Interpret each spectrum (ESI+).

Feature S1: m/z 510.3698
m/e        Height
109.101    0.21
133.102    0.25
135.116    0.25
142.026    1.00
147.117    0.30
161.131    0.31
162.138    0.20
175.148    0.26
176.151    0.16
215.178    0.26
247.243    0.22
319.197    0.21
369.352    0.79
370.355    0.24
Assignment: [M+H]+ of C29H52NO4P; best candidate, uncertain: CC(C)CCCC(C)C1CCC2C3CC=C4CC(OP(=O)(O)OCCN)CCC4(C)C3CCC12C. (p = 0.54). Retention 660 s.
Structure candidates for C29H52NO4P [M+H]+, most likely first: CC(C)CCCC(C)C1CCC2C3CC=C4CC(OP(=O)(O)OCCN)CCC4(C)C3CCC12C, p=0.54; CC(C)CCCC(C)C1CCC2C3CC=C4CC(NCCOP(=O)(O)O)CCC4(C)C3CCC12C (in silico), p=0.04; none of these, p=0.42
Assigned peaks: 369.352 C27H45+; 215.178 C16H23+; 175.148 C13H19+; 147.117 C11H15+; 142.026 C2H9NO4P+; 135.116 C10H15+; 133.102 C10H13+; 109.101 C8H13+

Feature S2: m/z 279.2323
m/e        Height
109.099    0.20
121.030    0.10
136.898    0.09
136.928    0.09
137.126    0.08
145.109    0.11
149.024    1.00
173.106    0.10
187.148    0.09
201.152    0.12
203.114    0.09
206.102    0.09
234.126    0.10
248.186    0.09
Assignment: The ion is C18H31O2+. A better scan would help confirm this. Some main peaks are unassigned, so the spectrum may be mixed. Retention 667 s.

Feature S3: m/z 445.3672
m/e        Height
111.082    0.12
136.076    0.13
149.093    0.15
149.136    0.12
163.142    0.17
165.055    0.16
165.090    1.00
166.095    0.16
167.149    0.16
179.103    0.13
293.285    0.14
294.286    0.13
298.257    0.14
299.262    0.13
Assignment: Ion formula probably C29H49O3+. Some main peaks are unassigned, so the spectrum may be mixed. Retention 679 s.

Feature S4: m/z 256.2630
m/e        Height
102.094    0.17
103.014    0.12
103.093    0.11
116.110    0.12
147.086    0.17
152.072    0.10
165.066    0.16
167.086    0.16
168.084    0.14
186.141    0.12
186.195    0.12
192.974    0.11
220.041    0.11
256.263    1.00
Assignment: Ion formula probably C16H34NO+. A better scan would help confirm this. Some main peaks are unassigned, so the spectrum may be mixed. Retention 680 s.

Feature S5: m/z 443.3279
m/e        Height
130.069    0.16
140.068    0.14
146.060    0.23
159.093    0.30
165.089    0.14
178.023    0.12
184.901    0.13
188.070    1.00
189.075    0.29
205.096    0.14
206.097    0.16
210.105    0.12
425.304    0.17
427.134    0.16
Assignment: [M+H]+ of C27H42N2O3; a weak lead is C16:0 N-Acyl Tryptophan, CCCCCCCCCCCCCCCC(=O)NC(Cc1c[nH]c2ccccc12)C(=O)O or something close to it. Retention 713 s.

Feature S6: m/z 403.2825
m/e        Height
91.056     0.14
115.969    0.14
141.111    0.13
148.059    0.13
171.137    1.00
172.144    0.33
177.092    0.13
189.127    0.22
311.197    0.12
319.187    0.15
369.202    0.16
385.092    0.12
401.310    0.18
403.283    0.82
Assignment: Ion formula probably C25H39O4+. A better scan would help confirm this. Some main peaks are unassigned, so the spectrum may be mixed. Retention 717 s.

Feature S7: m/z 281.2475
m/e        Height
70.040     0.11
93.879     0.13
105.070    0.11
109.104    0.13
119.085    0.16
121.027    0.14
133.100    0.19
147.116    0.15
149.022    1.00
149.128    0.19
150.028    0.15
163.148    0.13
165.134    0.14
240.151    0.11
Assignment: Ion formula probably C18H33O2+. Some main peaks are unassigned, so the spectrum may be mixed. Retention 718 s.

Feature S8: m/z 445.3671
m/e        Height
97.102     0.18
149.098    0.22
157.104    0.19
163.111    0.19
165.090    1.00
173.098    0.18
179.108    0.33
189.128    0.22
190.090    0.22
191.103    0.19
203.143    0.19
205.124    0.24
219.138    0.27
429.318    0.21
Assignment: Ion formula probably C29H49O3+. Some main peaks are unassigned, so the spectrum may be mixed. Retention 726 s.

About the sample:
The study covers: Homo sapiens, Rattus norvegicus
Acquired on: maXis
Preparation in this study: Stool extracts, C18 reversed-phase UHPLC, Bruker maXis Impact QTOF, positive polarity LC-MS/MS.
Material: stool
Method: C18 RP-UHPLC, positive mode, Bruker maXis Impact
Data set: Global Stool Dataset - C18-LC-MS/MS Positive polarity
